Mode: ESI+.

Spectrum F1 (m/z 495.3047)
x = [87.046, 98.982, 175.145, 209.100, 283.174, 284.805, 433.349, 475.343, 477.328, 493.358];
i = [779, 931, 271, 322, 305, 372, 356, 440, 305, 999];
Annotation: Best ion formula, uncertain: C29H44NaO5+. Another ion of the same compound would help confirm this. It comes off at 507 s.

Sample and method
Species: Homo sapiens
Acquired on: maXis impact HD
Sample: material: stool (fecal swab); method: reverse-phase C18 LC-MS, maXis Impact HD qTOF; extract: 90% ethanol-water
Data set: American Gut Phase 1 - Metabolomics
